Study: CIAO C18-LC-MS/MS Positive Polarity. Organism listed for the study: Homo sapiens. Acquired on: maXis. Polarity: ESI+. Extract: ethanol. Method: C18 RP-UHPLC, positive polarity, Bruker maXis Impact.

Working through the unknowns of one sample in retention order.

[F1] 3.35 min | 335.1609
{275.1404, 100} <C18H20NaO+ (loss of C2H4O2)>; {257.1281, 45}; {317.1498, 42} <C20H22NaO2+ (loss of H2O)>; {333.1802, 40}; {233.1295, 31}; {335.1658, 31}; {229.1329, 20}; {276.1255, 19}; {230.1146, 15}; {235.1084, 11} <C15H16NaO+>; {217.1042, 10}; {123.0801, 8}; {163.1087, 8} <C9H16NaO+>; {101.0600, 8} <C5H9O2+>; {216.1279, 7}; {318.1437, 7}; {301.1646, 6}; {133.0734, 6}; {249.1304, 6}; {231.1196, 6}; {211.0695, 6}; {173.1088, 6}
-> Best ion formula, uncertain: C20H24NaO3+. (p = 0.66).
Ranked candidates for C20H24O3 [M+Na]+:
- trenbolone acetate, CC(=O)OC1CCC2C3CCC4=CC(=O)CCC4=C3C=CC12C 0.28
- something else 0.72

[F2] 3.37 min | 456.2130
{315.1350, 100} <C22H19O2+>; {269.1285, 73} <C16H17N2O2+>; {254.1165, 39} <C16H16NO2+>; {383.1943, 32} <C22H27N2O4+ (loss of C2H3NO2)>; {298.1083, 27} <C17H16NO4+>; {316.1367, 23}; {428.2183, 23} <C23H30N3O5+ (loss of CO)>; {119.0733, 20} <C8H9N+•>; {270.1310, 17}; {252.1013, 15} <C16H14NO2+>; {299.1125, 9}; {393.1860, 9}; {255.1186, 7}; {429.2219, 7}; {382.2110, 7} <C22H28N3O3+ (loss of C2H2O3)>; {256.0976, 6} <C15H14NO3+>; {280.0999, 6}; {86.0967, 5} <C5H12N+>; {120.0781, 5}; {322.1790, 5} <C21H24NO2+>; {384.1986, 4}; {411.1917, 4} <C23H27N2O5+ (loss of CH3NO)>
-> Tentatively Renieramide, CC(C)CC1NC(=O)C(N)Cc2ccc(O)c(c2)Oc2ccc(cc2)CC(C(=O)O)NC1=O or a related isomer (C24H29N3O6, [M+H]+). (p = 0.51).
Ranked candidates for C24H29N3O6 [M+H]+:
- Renieramide, CC(C)CC1NC(=O)C(N)Cc2ccc(O)c(c2)Oc2ccc(cc2)CC(C(=O)O)NC1=O 0.35
- CCC(C)C1NC(=O)C(N)Cc2ccc(O)c(c2)Oc2ccc(cc2)CC(C(=O)O)NC1=O (in silico) 0.07
- something else 0.58

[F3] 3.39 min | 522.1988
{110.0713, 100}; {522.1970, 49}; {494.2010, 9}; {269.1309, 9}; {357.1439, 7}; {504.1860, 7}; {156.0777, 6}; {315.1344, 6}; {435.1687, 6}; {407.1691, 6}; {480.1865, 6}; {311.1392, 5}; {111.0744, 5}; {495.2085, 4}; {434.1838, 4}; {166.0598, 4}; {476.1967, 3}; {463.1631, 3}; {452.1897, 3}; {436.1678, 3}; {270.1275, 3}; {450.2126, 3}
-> Formula candidates: C24H33N3O8P+ (score 0.21, explains 85%).

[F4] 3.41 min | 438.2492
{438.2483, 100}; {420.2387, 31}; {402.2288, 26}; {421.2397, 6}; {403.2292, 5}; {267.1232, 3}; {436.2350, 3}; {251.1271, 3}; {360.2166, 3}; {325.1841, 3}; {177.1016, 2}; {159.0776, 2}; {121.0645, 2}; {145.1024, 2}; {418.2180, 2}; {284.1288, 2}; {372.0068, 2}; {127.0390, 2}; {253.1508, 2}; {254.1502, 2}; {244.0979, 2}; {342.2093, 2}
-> Losses from the precursor: H2O to 420.2387, 2 H2O to 402.2288. Fragments with one fitting formula: 127.0390 C6H7O3+.

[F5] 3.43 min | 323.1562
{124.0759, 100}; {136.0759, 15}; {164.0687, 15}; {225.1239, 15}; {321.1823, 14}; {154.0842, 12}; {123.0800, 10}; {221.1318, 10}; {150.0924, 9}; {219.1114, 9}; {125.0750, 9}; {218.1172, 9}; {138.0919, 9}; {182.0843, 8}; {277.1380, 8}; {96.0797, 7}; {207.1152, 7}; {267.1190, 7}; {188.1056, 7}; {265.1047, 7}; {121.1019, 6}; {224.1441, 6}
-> Fragments with one fitting formula: 136.0759 C8H10NO+, 124.0759 C7H10NO+, 96.0797 C6H10N+.

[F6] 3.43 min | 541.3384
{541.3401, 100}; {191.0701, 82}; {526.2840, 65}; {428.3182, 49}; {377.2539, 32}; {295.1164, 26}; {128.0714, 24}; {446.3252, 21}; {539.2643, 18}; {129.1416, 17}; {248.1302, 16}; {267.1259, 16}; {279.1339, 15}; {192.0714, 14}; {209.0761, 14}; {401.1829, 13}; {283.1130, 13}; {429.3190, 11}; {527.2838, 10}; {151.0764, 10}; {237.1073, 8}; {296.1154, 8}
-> Best ion formula, uncertain: C30H45N4O5+. A better scan would help confirm this.

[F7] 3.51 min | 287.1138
{172.0869, 100} <C10H10N3+>; {243.0883, 88}; {287.1137, 72} <C14H15N4O3+ precursor>; {173.1070, 68} <C11H13N2+>; {198.0660, 52} <C11H8N3O+ (loss of C3H7NO2)>; {244.1061, 25} <C13H14N3O2+ (loss of HNCO)>; {200.0833, 19}; {216.1150, 17}; {216.0763, 16} <C11H10N3O2+ (loss of C3H5NO)>; {199.0724, 12}; {158.0842, 12} <C10H10N2+•>; {145.0745, 11} <C9H9N2+>; {198.1026, 11} <C12H12N3+ (loss of C2H3NO3)>; {189.1045, 11}; {175.0502, 7} <C9H7N2O2+>; {123.0799, 6}; {269.1028, 6} <C14H13N4O2+ (loss of H2O)>; {174.1090, 5}; {149.0583, 5} <C9H9O2+>; {105.0698, 5} <C8H9+>; {201.0853, 5}; {130.0670, 5}
-> Likely 10-(2-hydroxyethyl)-7,8-dimethylbenzo[g]pteridine-2,4-dione, Cc1cc2nc3c(=O)[nH]c(=O)nc-3n(CCO)c2cc1C (C14H14N4O3, [M+H]+). Class: Pteridines and derivatives. (p = 0.76).
Ranked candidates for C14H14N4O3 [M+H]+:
- 10-(2-hydroxyethyl)-7,8-dimethylbenzo[g]pteridine-2,4-dione, Cc1cc2nc3c(=O)[nH]c(=O)nc-3n(CCO)c2cc1C 0.76
- something else 0.24

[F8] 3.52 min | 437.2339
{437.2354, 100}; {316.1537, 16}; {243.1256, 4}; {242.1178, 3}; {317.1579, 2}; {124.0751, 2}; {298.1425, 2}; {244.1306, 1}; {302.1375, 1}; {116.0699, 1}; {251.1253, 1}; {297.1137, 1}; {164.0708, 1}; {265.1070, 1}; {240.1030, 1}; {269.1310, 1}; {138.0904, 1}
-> Best ion formula, uncertain: C18H38NaO10+. This ion alone may not settle the call.

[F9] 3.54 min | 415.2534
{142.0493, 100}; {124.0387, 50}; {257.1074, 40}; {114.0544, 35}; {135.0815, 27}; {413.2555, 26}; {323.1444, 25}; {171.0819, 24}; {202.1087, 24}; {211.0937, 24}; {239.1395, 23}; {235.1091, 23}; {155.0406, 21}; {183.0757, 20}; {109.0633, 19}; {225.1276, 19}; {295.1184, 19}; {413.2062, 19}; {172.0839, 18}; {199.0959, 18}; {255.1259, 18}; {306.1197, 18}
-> Fragments with one fitting formula: 142.0493 C6H8NO3+, 114.0544 C5H8NO2+.

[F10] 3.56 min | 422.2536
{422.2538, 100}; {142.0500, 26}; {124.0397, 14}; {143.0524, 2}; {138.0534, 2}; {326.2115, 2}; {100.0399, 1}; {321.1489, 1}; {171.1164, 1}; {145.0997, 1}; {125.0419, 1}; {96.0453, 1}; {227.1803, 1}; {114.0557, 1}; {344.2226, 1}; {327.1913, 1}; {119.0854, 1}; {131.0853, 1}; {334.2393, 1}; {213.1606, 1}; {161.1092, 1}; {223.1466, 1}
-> Fragments with one fitting formula: 142.0500 C6H8NO3+, 124.0397 C6H6NO2+, 100.0399 C4H6NO2+.

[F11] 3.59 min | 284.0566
{136.0757, 100}; {205.0708, 68} <C9H10F3NO+•>; {122.0602, 19}; {107.0732, 14}; {284.0567, 11} <C10H13F3NO3S+ precursor>; {137.0791, 9}; {206.0749, 7}; {106.0655, 5}; {185.0647, 5}; {220.0578, 5} <C9H9F3NO2+ (loss of CH4OS)>; {190.0477, 5} <C8H7F3NO+ (loss of C2H6O2S)>; {204.0634, 3}; {123.0628, 3}; {108.0796, 3}; {147.1162, 2}; {105.0705, 2}; {133.1021, 2}
-> [M+H]+ of C10H12F3NO3S; best candidate, uncertain: Cc1c(OCC(F)(F)F)ccnc1CS(C)(=O)=O. (p = 0.54).
Ranked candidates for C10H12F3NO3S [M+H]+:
- Cc1c(OCC(F)(F)F)ccnc1CS(C)(=O)=O 0.54
- Cc1c(OCC(F)(F)F)ccnc1CS(=O)CO 0.08
- something else 0.38

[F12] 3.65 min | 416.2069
{416.2071, 100} <C23H30NO6+ precursor>; {142.0495, 19} <C6H8NO3+>; {124.0395, 16} <C6H6NO2+>; {121.0646, 6} <C8H9O+>; {213.1263, 4} <C15H17O+>; {159.0812, 4}; {171.0800, 4} <C12H11O+>; {114.0555, 3} <C5H8NO2+>; {235.1138, 3}; {263.1454, 3}; {197.1022, 3} <C7H17O6+>; {211.1149, 3}; {338.1787, 3}; {225.1275, 3} <C16H17O+>; {223.1099, 3} <C16H15O+>; {222.1063, 3}; {145.0647, 3} <C10H9O+>; {247.1112, 3}; {138.0558, 3}; {357.1846, 3}; {239.1431, 2} <C17H19O+>; {96.0440, 2} <C5H6NO+>
-> Best ion formula, uncertain: C23H30NO6+. (p = 0.66).
Ranked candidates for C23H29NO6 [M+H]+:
- CC1=NC2(C(=O)CO)C(CC3C4CC(O)C5=CC(=O)C=CC5(C)C4C(O)CC32C)O1 0.39
- something else 0.61

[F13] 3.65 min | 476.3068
{89.0606, 100}; {133.0854, 98}; {260.1130, 45}; {177.1102, 36}; {216.1232, 30} <C10H18NO4+>; {459.2814, 19} <C24H40N2NaO5+ (loss of NH3)>; {473.2243, 18}; {87.0436, 17} <C4H7O2+>; {103.0392, 15} <C4H7O3+>; {285.0926, 14}; {473.2716, 13}; {138.0958, 13}; {123.0408, 12}; {251.0997, 12} <C10H16N2NaO4+>; {457.1740, 12}; {286.1273, 11}; {474.2321, 11}; {203.0616, 11}; {261.1205, 11} <C12H18N2NaO3+>; {291.1507, 10}; {474.1999, 10}; {177.0568, 10} <C13H7N+•>
-> Best ion formula, uncertain: C24H43N3NaO5+. (p = 0.55)

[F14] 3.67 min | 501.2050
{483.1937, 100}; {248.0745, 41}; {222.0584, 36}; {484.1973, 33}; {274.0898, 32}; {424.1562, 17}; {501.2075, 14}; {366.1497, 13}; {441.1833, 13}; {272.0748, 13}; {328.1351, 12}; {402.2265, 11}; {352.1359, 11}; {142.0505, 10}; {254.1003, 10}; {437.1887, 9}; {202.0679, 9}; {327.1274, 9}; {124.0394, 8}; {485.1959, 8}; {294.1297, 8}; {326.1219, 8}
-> Losses from the precursor: H2O to 483.1937, C2H4O2 to 441.1833. Fragments with one fitting formula: 124.0394 C6H6NO2+.

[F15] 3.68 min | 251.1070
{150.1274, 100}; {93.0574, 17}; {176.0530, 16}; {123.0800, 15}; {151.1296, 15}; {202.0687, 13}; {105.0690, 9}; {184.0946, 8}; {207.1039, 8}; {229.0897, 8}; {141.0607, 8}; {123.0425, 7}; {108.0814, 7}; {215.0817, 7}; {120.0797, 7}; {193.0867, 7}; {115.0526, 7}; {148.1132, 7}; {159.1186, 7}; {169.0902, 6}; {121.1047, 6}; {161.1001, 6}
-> Fragments with one fitting formula: 108.0814 C7H10N+, 105.0690 C8H9+.

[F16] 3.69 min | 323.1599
{164.0707, 100} <C9H10NO2+>; {136.0757, 44} <C8H10NO+>; {124.0756, 25} <C7H10NO+>; {182.0817, 13} <C9H12NO3+>; {165.0739, 10}; {137.0791, 4}; {96.0808, 3}; {125.0789, 2}
-> Best ion formula, uncertain: C16H23N2O5+. (p = 0.51)

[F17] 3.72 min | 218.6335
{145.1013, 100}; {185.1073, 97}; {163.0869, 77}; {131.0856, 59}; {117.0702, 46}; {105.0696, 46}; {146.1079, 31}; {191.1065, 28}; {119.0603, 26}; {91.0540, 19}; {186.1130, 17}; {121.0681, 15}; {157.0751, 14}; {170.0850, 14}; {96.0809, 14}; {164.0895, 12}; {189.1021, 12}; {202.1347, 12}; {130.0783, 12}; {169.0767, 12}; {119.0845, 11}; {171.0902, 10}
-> No confident match or formula.

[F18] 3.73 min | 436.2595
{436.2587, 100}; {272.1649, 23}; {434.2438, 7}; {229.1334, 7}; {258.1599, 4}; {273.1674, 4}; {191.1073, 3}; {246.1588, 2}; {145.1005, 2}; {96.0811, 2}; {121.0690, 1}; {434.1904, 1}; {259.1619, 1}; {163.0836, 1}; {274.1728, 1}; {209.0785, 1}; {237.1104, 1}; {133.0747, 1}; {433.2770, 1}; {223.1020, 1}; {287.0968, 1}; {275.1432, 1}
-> Fragments with one fitting formula: 145.1005 C11H13+, 96.0811 C6H10N+.

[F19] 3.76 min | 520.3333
{133.0861, 100} <C6H13O3+ (*CCOCCOCCO)>; {89.0602, 54} <C4H9O2+ (*CCOCCO)>; {177.1123, 23} <C8H17O4+ (*CCOCCOCCOCCO)>; {518.2498, 21}; {265.1048, 18} <C14H17O5+>; {503.2972, 13}; {267.1206, 11} <C14H19O5+>; {269.1331, 10}; {87.0436, 10} <C4H7O2+>; {221.1372, 9} <C10H21O5+ (*CCOCCOCCOCCOCCO)>; {295.1172, 9}; {284.1363, 8}; {359.2207, 8}; {293.1345, 8}; {164.0704, 7} <C9H10NO2+>; {394.1917, 7}; {103.0383, 7} <C4H7O3+>; {134.0909, 7}; {323.0977, 7}; {518.1958, 7}; {459.2829, 6}; {377.1522, 6}
-> Likely undecaethylene glycol, OCCOCCOCCOCCOCCOCCOCCOCCOCCOCCOCCO (C22H46O12, [M+NH4]+). (p = 0.82).
Ranked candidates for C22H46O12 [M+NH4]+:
- undecaethylene glycol, OCCOCCOCCOCCOCCOCCOCCOCCOCCOCCOCCO 0.82
- something else 0.18

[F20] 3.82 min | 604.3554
{133.0857, 100} <C6H13O3+>; {329.1510, 84} <C23H21O2+>; {89.0601, 49} <C4H9O2+>; {197.0764, 49}; {362.1913, 38}; {177.1121, 35} <C8H17O4+>; {293.1447, 35}; {357.1540, 34}; {209.0778, 33}; {587.3248, 30} <C26H51O14+ (loss of NH3)>; {297.1256, 28} <C22H17O+>; {125.0590, 28} <C7H9O2+>; {588.3229, 28} <C25H50NO14+ (loss of CH4)>; {271.1212, 23}; {295.1528, 23} <C16H23O5+>; {351.1354, 22}; {305.1668, 20}; {345.1500, 20}; {602.2424, 20}; {253.1035, 19}; {257.0532, 19} <C10H11NO7+•>; {373.1418, 19}
-> Best ion formula, uncertain: C26H54NO14+. A better scan would help confirm this. (p = 0.85)

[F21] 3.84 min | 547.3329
{89.0598, 100} <C4H9O2+ (*CCOCCO)>; {133.0855, 99} <C6H13O3+ (*CCOCCOCCO)>; {428.3176, 33}; {177.1102, 29}; {527.2829, 20}; {526.2814, 17}; {429.3189, 15}; {87.0447, 12} <C4H7O2+>; {128.0711, 9}; {307.1557, 9}; {494.0027, 9}; {329.1576, 8}; {446.3250, 7}; {131.0695, 6} <C6H11O3+>; {265.1056, 6} <C14H17O5+>; {285.1360, 6}; {293.1423, 6}; {368.1589, 6}; {134.0931, 5}; {345.1143, 5}; {321.1300, 5}; {267.1158, 5}
-> Likely dodecaethylene glycol, OCCOCCOCCOCCOCCOCCOCCOCCOCCOCCOCCOCCO (C24H50O13, [M+H]+). Class: Organooxygen compounds. (p = 0.79).
Ranked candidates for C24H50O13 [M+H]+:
- dodecaethylene glycol, OCCOCCOCCOCCOCCOCCOCCOCCOCCOCCOCCOCCO 0.79
- something else 0.21

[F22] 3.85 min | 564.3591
{133.0861, 100} <C6H13O3+ (*CCOCCOCCO)>; {89.0602, 68} <C4H9O2+ (*CCOCCO)>; {177.1120, 42} <C8H17O4+ (*CCOCCOCCOCCO)>; {548.2616, 14}; {329.1549, 11}; {131.0689, 10} <C6H11O3+>; {103.0392, 9} <C4H7O3+>; {564.3613, 8} <C24H54NO13+ precursor>; {307.1529, 8} <C17H23O5+>; {209.0760, 8}; {562.2891, 7}; {295.1163, 7} <C15H19O6+>; {293.1364, 6} <C16H21O5+>; {281.1369, 6} <C15H21O5+>; {182.0803, 6} <C9H12NO3+>; {87.0437, 6} <C4H7O2+>; {134.0903, 6}; {309.1878, 6} <C14H29O7+ (*CCOCCOCCOCCOCCOCCOCCO)>; {280.1500, 6}; {547.3367, 6}; {323.1644, 5}; {295.1494, 5}
-> Likely dodecaethylene glycol, OCCOCCOCCOCCOCCOCCOCCOCCOCCOCCOCCOCCO (C24H50O13, [M+NH4]+). Class: Organooxygen compounds. (p = 0.74).
Ranked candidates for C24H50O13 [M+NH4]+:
- dodecaethylene glycol, OCCOCCOCCOCCOCCOCCOCCOCCOCCOCCOCCOCCO 0.74
- something else 0.26
